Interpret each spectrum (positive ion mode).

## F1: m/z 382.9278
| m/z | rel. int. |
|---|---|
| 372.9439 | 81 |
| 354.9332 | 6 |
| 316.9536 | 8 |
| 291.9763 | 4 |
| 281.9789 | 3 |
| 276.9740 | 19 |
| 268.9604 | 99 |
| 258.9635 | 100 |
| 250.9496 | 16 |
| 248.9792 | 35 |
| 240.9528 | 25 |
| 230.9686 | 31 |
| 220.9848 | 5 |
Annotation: Likely inorganic or metal-containing ion. (p = 0.80). tR 1.0 min.

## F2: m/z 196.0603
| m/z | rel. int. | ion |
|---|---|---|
| 196.0605 | 100 | C9H10NO4+ (precursor) |
| 178.0862 | 48 |  |
| 178.0503 | 5 | C9H8NO3+ |
| 160.0757 | 11 |  |
| 152.0705 | 7 | C8H10NO2+ |
| 150.0914 | 17 |  |
| 150.0549 | 9 | C8H8NO2+ |
| 140.0341 | 5 | C6H6NO3+ |
| 137.0599 | 24 | C8H9O2+ |
| 134.0600 | 6 | C8H8NO+ |
| 132.0810 | 5 |  |
| 124.0396 | 14 | C6H6NO2+ |
| 122.0966 | 5 |  |
| 122.0604 | 13 | C7H8NO+ |
| 112.0399 | 5 | C5H6NO2+ |
| 110.0605 | 7 | C6H8NO+ |
| 109.0526 | 4 |  |
| 106.0657 | 5 | C7H8N+ |
| 100.0760 | 6 |  |
| 95.0133 | 17 | C5H3O2+ |
| 82.0658 | 14 | C5H8N+ |
| 71.0498 | 4 | C4H7O+ |
Annotation: The ion is C9H10NO4+. (p = 1.00). tR 1.5 min.

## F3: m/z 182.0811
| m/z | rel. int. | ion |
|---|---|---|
| 169.0669 | 17 |  |
| 166.0979 | 56 |  |
| 166.0858 | 19 |  |
| 166.0693 | 30 |  |
| 166.0501 | 43 | C8H8NO3+ |
| 148.0390 | 12 | C8H6NO2+ |
| 140.0341 | 25 | C6H6NO3+ |
| 139.0865 | 20 |  |
| 138.1027 | 30 |  |
| 138.0915 | 63 | C8H12NO+ |
| 138.0551 | 28 | C7H8NO2+ |
| 138.0220 | 52 |  |
| 126.0551 | 100 | C6H8NO2+ |
| 122.0601 | 21 | C7H8NO+ |
| 120.0810 | 52 | C8H10N+ |
| 120.0642 | 14 |  |
| 120.0115 | 12 |  |
| 99.0445 | 24 | C5H7O2+ |
| 86.0065 | 27 |  |
| 80.0501 | 28 | C5H6N+ |
| 71.0499 | 11 | C4H7O+ |
| 70.0658 | 34 | C4H8N+ |
Annotation: Ion C9H12NO3+, likely [M+H]+ of C9H11NO3; structure open. (p = 0.79). tR 1.5 min.

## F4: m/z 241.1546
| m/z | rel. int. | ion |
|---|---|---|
| 226.1558 | 15 |  |
| 225.1229 | 44 | C11H17N2O3+ |
| 225.0890 | 13 |  |
| 207.1127 | 16 | C11H15N2O2+ |
| 199.1079 | 14 | C9H15N2O3+ |
| 199.0712 | 20 |  |
| 197.1287 | 87 | C10H17N2O2+ |
| 197.1034 | 38 |  |
| 195.1134 | 13 | C10H15N2O2+ |
| 181.0968 | 17 | C9H13N2O2+ |
| 179.1175 | 37 | C10H15N2O+ |
| 179.0938 | 34 | C10H13NO2+• |
| 151.0980 | 37 |  |
| 128.0708 | 21 | C6H10NO2+ |
| 114.0552 | 36 | C5H8NO2+ |
| 100.0761 | 18 | C5H10NO+ |
| 96.0562 | 22 |  |
| 86.0970 | 13 | C5H12N+ |
| 84.0814 | 100 | C5H10N+ |
| 84.0450 | 35 | C4H6NO+ |
| 82.0657 | 13 | C5H8N+ |
| 70.0658 | 41 | C4H8N+ |
Annotation: Ion formula probably C12H21N2O3+. (p = 0.65). tR 1.8 min.

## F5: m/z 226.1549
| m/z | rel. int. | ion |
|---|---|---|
| 210.1320 | 100 |  |
| 209.1270 | 8 |  |
| 209.0921 | 24 |  |
| 185.0920 | 5 |  |
| 183.0766 | 9 |  |
| 182.1369 | 4 |  |
| 181.1319 | 4 |  |
| 181.0972 | 22 | C9H13N2O2+ |
| 181.0619 | 4 |  |
| 167.0815 | 17 | C8H11N2O2+ |
| 165.0649 | 4 |  |
| 126.0747 | 15 |  |
| 125.0711 | 18 | C6H9N2O+ |
| 116.0709 | 5 | C5H10NO2+ |
| 97.0765 | 27 | C5H9N2+ |
| 86.0970 | 5 | C5H12N+ |
| 85.0847 | 6 |  |
| 85.0291 | 6 | C4H5O2+ |
| 84.0814 | 37 | C5H10N+ |
| 84.0449 | 8 | C4H6NO+ |
| 82.0657 | 4 | C5H8N+ |
| 70.0658 | 18 | C4H8N+ |
Annotation: Ion formula probably C11H20N3O2+. (p = 0.60). tR 2.0 min.

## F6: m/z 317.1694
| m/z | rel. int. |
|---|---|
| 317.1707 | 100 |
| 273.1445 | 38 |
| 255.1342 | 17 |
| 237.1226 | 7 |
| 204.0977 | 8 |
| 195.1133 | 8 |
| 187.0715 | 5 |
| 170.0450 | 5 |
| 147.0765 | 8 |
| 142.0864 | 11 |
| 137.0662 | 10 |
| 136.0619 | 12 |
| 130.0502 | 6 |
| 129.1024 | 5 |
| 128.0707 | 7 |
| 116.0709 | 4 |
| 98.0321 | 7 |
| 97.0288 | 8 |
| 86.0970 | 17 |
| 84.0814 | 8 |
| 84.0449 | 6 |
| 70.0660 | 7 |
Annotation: Fragments with one fitting formula: 170.0450 C7H8NO4+, 147.0765 C5H11N2O3+, 142.0864 C7H12NO2+, 136.0619 C5H6N5+, 130.0502 C5H8NO3+, 129.1024 C6H13N2O+, 128.0707 C6H10NO2+, 116.0709 C5H10NO2+, 97.0288 C5H5O2+, 86.0970 C5H12N+, 84.0814 C5H10N+, 84.0449 C4H6NO+. Often a marker: 136.0619 (protonated adenine), 86.0970 (leucine or isoleucine immonium), 84.0814 (lysine or pipecolate immonium); isomers are possible. No confident formula. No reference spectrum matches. tR 2.1 min.

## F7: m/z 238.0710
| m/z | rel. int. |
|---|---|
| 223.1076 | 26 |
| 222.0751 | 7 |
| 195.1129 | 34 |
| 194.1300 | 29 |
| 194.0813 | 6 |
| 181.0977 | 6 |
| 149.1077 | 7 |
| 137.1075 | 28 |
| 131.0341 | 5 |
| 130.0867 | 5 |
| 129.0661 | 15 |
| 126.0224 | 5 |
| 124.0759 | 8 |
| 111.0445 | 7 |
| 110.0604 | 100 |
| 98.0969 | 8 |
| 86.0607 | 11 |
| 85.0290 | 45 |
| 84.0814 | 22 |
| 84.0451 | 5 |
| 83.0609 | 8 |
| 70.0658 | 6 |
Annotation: Fragments with one fitting formula: 131.0341 C5H7O4+, 129.0661 C5H9N2O2+, 124.0759 C7H10NO+, 111.0445 C6H7O2+, 110.0604 C6H8NO+, 86.0607 C4H8NO+, 85.0290 C4H5O2+, 84.0814 C5H10N+, 84.0451 C4H6NO+, 83.0609 C4H7N2+, 70.0658 C4H8N+. Often a marker: 84.0814 (lysine or pipecolate immonium); isomers are possible. No confident formula. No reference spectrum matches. tR 2.1 min.

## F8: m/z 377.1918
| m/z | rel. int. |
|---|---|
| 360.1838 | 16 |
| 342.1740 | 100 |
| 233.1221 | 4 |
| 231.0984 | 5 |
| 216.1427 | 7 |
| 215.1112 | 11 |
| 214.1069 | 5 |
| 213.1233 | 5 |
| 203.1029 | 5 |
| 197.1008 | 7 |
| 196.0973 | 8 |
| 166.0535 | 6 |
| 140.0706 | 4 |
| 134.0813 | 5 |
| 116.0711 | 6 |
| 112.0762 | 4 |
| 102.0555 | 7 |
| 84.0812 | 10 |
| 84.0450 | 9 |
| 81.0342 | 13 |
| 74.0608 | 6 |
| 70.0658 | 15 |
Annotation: Fragments with one fitting formula: 134.0813 C5H12NO3+, 116.0711 C5H10NO2+, 102.0555 C4H8NO2+, 84.0812 C5H10N+, 84.0450 C4H6NO+, 81.0342 C5H5O+, 74.0608 C3H8NO+, 70.0658 C4H8N+. No confident formula. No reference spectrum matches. tR 2.2 min.

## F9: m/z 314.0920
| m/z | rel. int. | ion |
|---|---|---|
| 297.0805 | 17 |  |
| 272.1717 | 4 |  |
| 269.1508 | 4 |  |
| 259.1239 | 4 |  |
| 251.1004 | 6 |  |
| 217.1089 | 4 |  |
| 178.0728 | 4 | C7H8N5O+ |
| 165.0602 | 5 |  |
| 164.0568 | 8 | C6H6N5O+ |
| 144.0199 | 7 |  |
| 143.0172 | 5 | C6H7O2S+ |
| 140.1075 | 4 | C8H14NO+ |
| 137.0665 | 57 |  |
| 136.0619 | 100 | C5H6N5+ |
| 127.0873 | 5 | C6H11N2O+ |
| 122.0718 | 7 | C6H8N3+ |
| 116.0714 | 5 | C5H10NO2+ |
| 98.0323 | 44 |  |
| 97.0289 | 77 | C5H5O2+ |
| 84.0814 | 11 | C5H10N+ |
| 84.0452 | 6 | C4H6NO+ |
| 70.0659 | 18 | C4H8N+ |
Annotation: [M+H]+ of C11H15N5O4S; probably 5'-Deoxy-5'-(methylsulfinyl)adenosine, C[S+]([O-])CC1OC(n2cnc3c(N)ncnc32)C(O)C1O or a near isomer. (p = 0.70). tR 2.3 min.
Ranked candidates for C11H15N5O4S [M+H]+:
  5'-Deoxy-5'-(methylsulfinyl)adenosine, C[S+]([O-])CC1OC(n2cnc3c(N)ncnc32)C(O)C1O (35%)
  other (65%)

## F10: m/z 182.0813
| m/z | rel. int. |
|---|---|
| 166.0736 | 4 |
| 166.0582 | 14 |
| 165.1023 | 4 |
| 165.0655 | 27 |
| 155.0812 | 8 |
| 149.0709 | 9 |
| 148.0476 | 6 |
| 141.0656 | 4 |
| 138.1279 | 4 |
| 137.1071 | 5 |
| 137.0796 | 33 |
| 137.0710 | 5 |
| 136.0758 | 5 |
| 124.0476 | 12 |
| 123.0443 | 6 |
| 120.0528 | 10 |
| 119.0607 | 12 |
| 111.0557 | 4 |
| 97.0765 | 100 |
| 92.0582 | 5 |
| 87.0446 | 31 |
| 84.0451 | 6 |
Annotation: Ion formula probably C9H12NO3+. Much of the strong signal is not assigned to this ion. tR 2.3 min.

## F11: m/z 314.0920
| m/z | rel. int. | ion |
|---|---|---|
| 297.1488 | 5 |  |
| 297.1155 | 5 |  |
| 297.0794 | 20 |  |
| 269.1090 | 6 |  |
| 251.1000 | 7 |  |
| 217.1084 | 5 | C11H13N4O+ |
| 180.0405 | 5 | C7H6N3O3+ |
| 165.0602 | 7 |  |
| 164.0568 | 9 | C6H6N5O+ |
| 155.0816 | 6 | C7H11N2O2+ |
| 144.0196 | 6 |  |
| 140.1070 | 6 | C8H14NO+ |
| 137.0660 | 64 |  |
| 136.0619 | 100 | C5H6N5+ |
| 127.0867 | 7 | C6H11N2O+ |
| 122.0716 | 7 | C6H8N3+ |
| 116.0708 | 10 | C5H10NO2+ |
| 98.0323 | 53 |  |
| 97.0289 | 80 | C5H5O2+ |
| 84.0813 | 17 | C5H10N+ |
| 84.0450 | 4 | C4H6NO+ |
| 70.0658 | 18 | C4H8N+ |
Annotation: [M+H]+ of C11H15N5O4S; a weak lead is 5'-Deoxy-5'-(methylsulfinyl)adenosine, C[S+]([O-])CC1OC(n2cnc3c(N)ncnc32)C(O)C1O or something close to it. Class: 5'-deoxyribonucleosides. (p = 0.69). tR 2.3 min.
Ranked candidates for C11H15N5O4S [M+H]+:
  5'-Deoxy-5'-(methylsulfinyl)adenosine, C[S+]([O-])CC1OC(n2cnc3c(N)ncnc32)C(O)C1O (35%)
  other (65%)

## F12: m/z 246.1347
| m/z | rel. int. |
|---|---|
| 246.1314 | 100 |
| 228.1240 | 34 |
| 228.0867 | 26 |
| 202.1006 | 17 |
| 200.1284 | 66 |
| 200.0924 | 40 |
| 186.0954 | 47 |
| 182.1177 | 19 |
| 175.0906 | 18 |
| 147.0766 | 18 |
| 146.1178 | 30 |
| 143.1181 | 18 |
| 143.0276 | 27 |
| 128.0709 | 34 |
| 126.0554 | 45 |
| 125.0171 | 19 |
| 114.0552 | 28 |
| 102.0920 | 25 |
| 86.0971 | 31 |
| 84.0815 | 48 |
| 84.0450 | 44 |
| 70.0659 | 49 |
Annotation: Losses from the precursor: H2O to 228.1240, C2H6O to 200.0924, C6H10O5 to 84.0815. Fragments with one fitting formula: 146.1178 C7H16NO2+, 143.1181 C7H15N2O+, 128.0709 C6H10NO2+, 126.0554 C6H8NO2+, 114.0552 C5H8NO2+, 102.0920 C5H12NO+, 86.0971 C5H12N+, 84.0815 C5H10N+, 84.0450 C4H6NO+. Often a marker: 86.0971 (leucine or isoleucine immonium), 84.0815 (lysine or pipecolate immonium), 84.0450 (glutamate or glutamine fragment); isomers are possible. No confident formula. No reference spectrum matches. tR 2.4 min.

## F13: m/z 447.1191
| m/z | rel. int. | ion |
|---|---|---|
| 310.0869 | 8 | C13H16N3O4S+ |
| 292.0742 | 4 |  |
| 287.1351 | 4 |  |
| 264.0798 | 21 | C12H14N3O2S+ |
| 254.1144 | 4 | C11H16N3O4+ |
| 226.0163 | 3 |  |
| 215.0493 | 11 |  |
| 197.0381 | 23 |  |
| 186.9681 | 3 |  |
| 171.0589 | 7 | C7H11N2OS+ |
| 151.0329 | 5 | C7H7N2S+ |
| 144.0660 | 4 | C6H10NO3+ |
| 143.0816 | 100 | C6H11N2O2+ |
| 139.0325 | 4 |  |
| 138.0789 | 4 |  |
| 137.0714 | 5 | C7H9N2O+ |
| 114.0376 | 3 |  |
| 98.0605 | 6 | C5H8NO+ |
| 97.0766 | 43 | C5H9N2+ |
| 86.0965 | 3 |  |
| 84.0815 | 7 | C5H10N+ |
| 70.0659 | 8 | C4H8N+ |
Annotation: Tentatively Cephamycin C, COC1(NC(=O)CCCC(N)C(=O)O)C(=O)N2C(C(=O)O)=C(COC(N)=O)CSC21 (C16H22N4O9S, [M+H]+). (p = 0.67). tR 2.5 min.
Ranked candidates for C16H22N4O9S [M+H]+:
  Cephamycin C, COC1(NC(=O)CCCC(N)C(=O)O)C(=O)N2C(C(=O)O)=C(COC(N)=O)CSC21 (67%)
  other (33%)

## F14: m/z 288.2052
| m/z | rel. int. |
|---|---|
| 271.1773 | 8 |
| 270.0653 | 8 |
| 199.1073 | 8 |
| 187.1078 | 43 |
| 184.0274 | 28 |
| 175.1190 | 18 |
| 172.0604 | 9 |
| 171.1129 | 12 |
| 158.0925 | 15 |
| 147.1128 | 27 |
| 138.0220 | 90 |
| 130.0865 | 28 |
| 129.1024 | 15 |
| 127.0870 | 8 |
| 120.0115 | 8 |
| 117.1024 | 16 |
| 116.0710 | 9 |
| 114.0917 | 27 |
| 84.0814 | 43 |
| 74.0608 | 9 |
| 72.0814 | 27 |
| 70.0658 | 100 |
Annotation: Fragments with one fitting formula: 129.1024 C6H13N2O+, 127.0870 C6H11N2O+, 117.1024 C5H13N2O+, 114.0917 C6H12NO+, 84.0814 C5H10N+, 72.0814 C4H10N+, 70.0658 C4H8N+. Often a marker: 84.0814 (lysine or pipecolate immonium), 70.0658 (proline immonium); isomers are possible. No confident formula. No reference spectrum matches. tR 2.5 min.

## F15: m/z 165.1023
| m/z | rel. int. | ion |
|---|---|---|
| 150.0550 | 21 |  |
| 149.1066 | 100 |  |
| 149.0959 | 21 |  |
| 149.0710 | 95 | C8H9N2O+ |
| 149.0452 | 24 |  |
| 149.0245 | 22 |  |
| 143.9275 | 21 |  |
| 139.0865 | 78 | C7H11N2O+ |
| 139.0501 | 26 |  |
| 125.0710 | 50 | C6H9N2O+ |
| 125.0599 | 20 |  |
| 121.1010 | 21 |  |
| 121.0844 | 50 |  |
| 121.0761 | 88 | C7H9N2+ |
| 121.0652 | 30 | C8H9O+ |
| 107.0861 | 24 | C8H11+ |
| 107.0606 | 27 | C6H7N2+ |
| 96.0448 | 44 | C5H6NO+ |
| 93.0705 | 33 | C7H9+ |
| 83.0611 | 29 | C4H7N2+ |
| 79.0548 | 19 | C6H7+ |
| 70.0658 | 62 | C4H8N+ |
Annotation: The ion is C9H13N2O+. (p = 0.99). tR 2.5 min.

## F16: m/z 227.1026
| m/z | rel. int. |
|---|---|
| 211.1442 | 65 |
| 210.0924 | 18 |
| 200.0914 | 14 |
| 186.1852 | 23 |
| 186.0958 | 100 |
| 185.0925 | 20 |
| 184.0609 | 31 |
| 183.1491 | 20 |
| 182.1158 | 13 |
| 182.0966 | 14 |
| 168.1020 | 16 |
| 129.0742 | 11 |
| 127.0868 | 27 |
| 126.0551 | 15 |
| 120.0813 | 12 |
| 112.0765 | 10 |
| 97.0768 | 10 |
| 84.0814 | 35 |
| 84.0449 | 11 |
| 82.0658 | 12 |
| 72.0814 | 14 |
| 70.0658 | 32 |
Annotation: The ion is C10H15N2O4+. This scan alone may not settle the call. Much of the strong signal is not assigned to this ion. tR 2.6 min.

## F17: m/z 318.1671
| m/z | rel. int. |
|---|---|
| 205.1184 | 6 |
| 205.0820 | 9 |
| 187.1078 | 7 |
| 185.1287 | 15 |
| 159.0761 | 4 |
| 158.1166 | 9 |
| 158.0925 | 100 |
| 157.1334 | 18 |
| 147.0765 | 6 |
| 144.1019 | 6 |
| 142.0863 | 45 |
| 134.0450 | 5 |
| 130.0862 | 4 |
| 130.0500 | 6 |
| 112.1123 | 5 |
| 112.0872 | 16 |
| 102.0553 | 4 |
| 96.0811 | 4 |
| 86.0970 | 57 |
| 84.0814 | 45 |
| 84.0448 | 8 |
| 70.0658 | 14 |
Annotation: Fragments with one fitting formula: 158.0925 C6H12N3O2+, 147.0765 C5H11N2O3+, 144.1019 C7H14NO2+, 142.0863 C7H12NO2+, 130.0500 C5H8NO3+, 112.0872 C5H10N3+, 86.0970 C5H12N+, 84.0814 C5H10N+, 84.0448 C4H6NO+, 70.0658 C4H8N+. Often a marker: 86.0970 (leucine or isoleucine immonium), 84.0814 (lysine or pipecolate immonium); isomers are possible. No confident formula. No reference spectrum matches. tR 2.7 min.

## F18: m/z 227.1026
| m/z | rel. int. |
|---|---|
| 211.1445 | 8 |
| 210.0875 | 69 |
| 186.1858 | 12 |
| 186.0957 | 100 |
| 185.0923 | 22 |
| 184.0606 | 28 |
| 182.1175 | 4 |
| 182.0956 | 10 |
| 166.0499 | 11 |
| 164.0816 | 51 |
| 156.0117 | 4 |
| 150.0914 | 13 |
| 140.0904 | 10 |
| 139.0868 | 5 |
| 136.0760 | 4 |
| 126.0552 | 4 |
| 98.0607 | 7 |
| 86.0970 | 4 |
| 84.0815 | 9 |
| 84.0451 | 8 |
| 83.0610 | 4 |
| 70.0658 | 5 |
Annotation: The ion is C10H15N2O4+. This scan alone may not settle the call. Much of the strong signal is not assigned to this ion. tR 2.8 min.

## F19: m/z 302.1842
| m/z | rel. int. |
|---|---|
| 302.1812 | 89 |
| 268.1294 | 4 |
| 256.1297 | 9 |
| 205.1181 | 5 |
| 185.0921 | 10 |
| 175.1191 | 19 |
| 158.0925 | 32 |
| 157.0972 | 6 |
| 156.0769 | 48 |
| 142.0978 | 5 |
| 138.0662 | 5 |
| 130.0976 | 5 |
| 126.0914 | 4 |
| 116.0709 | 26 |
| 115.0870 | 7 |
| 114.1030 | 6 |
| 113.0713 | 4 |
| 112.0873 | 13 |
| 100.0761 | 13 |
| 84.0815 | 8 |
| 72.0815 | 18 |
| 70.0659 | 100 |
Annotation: Fragments with one fitting formula: 158.0925 C6H12N3O2+, 157.0972 C7H13N2O2+, 156.0769 C6H10N3O2+, 138.0662 C6H8N3O+, 116.0709 C5H10NO2+, 115.0870 C5H11N2O+, 114.1030 C5H12N3+, 112.0873 C5H10N3+, 100.0761 C5H10NO+, 84.0815 C5H10N+, 72.0815 C4H10N+. No confident formula. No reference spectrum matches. tR 2.9 min.

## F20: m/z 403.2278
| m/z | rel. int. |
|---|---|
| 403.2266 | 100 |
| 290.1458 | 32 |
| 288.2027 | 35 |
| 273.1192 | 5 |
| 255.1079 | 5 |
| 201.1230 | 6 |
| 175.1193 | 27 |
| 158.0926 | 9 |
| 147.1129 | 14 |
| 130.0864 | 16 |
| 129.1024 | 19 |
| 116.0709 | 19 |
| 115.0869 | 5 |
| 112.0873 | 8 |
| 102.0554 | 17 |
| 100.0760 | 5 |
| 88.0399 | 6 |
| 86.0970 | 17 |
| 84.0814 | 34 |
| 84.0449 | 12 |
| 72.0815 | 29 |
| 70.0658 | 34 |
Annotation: Fragments with one fitting formula: 158.0926 C6H12N3O2+, 147.1129 C6H15N2O2+, 130.0864 C6H12NO2+, 129.1024 C6H13N2O+, 116.0709 C5H10NO2+, 115.0869 C5H11N2O+, 112.0873 C5H10N3+, 102.0554 C4H8NO2+, 100.0760 C5H10NO+, 88.0399 C3H6NO2+, 86.0970 C5H12N+, 84.0814 C5H10N+, 84.0449 C4H6NO+, 72.0815 C4H10N+, 70.0658 C4H8N+. Often a marker: 86.0970 (leucine or isoleucine immonium), 84.0814 (lysine or pipecolate immonium), 84.0449 (glutamate or glutamine fragment); isomers are possible. No confident formula. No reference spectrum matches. tR 3.0 min.

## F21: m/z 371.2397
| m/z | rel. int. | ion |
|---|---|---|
| 371.2379 | 7 | C16H31N6O4+ (precursor) |
| 254.1612 | 100 | C11H20N5O2+ |
| 237.1348 | 4 | C11H17N4O2+ |
| 195.1130 | 40 | C10H15N2O2+ |
| 194.1294 | 7 | C10H16N3O+ |
| 167.1178 | 5 | C9H15N2O+ |
| 118.0866 | 75 | C5H12NO2+ |
| 116.0712 | 3 |  |
| 84.0814 | 6 | C5H10N+ |
| 70.0658 | 9 | C4H8N+ |
Annotation: [M+H]+ of C16H30N6O4; a weak lead is Arg-Val-Pro, CC(C)C(NC(=O)C(N)CCCN=C(N)N)C(=O)N1CCCC1C(=O)O or something close to it. This scan alone may not settle the call. (p = 0.61). tR 3.0 min.
Ranked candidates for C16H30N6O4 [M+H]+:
  Arg-Val-Pro, CC(C)C(NC(=O)C(N)CCCN=C(N)N)C(=O)N1CCCC1C(=O)O (61%)
  other (39%)

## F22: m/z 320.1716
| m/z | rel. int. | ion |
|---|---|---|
| 320.1715 | 100 | C15H22N5O3+ (precursor) |
| 303.1449 | 13 | C15H19N4O3+ |
| 261.1233 | 86 | C14H17N2O3+ |
| 260.1396 | 5 | C14H18N3O2+ |
| 233.1284 | 34 | C13H17N2O2+ |
| 232.1448 | 3 |  |
| 216.1019 | 12 | C13H14NO2+ |
| 188.1069 | 5 | C12H14NO+ |
| 173.1285 | 3 |  |
| 155.0815 | 6 | C7H11N2O2+ |
| 146.0601 | 3 |  |
| 136.0757 | 9 | C8H10NO+ |
| 134.0602 | 5 | C8H8NO+ |
| 127.0868 | 3 |  |
| 112.0872 | 2 |  |
| 107.0495 | 7 | C7H7O+ |
| 100.0762 | 3 |  |
| 98.0605 | 21 | C5H8NO+ |
| 85.0402 | 6 | C3H5N2O+ |
| 70.0658 | 4 | C4H8N+ |
Annotation: [M+H]+ of C15H21N5O3; probably N=C(N)NCCCC1NC(=O)C(Cc2ccc(O)cc2)NC1=O or a near isomer. (p = 0.71). tR 3.1 min.
Ranked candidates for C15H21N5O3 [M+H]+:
  N=C(N)NCCCC1NC(=O)C(Cc2ccc(O)cc2)NC1=O (71%)
  other (29%)

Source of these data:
Organism or sample type: Streptomyces cattleya
Instrument: Q Exactive
Medium: R5A
Genotype: wild type
Extract: PBS
Study: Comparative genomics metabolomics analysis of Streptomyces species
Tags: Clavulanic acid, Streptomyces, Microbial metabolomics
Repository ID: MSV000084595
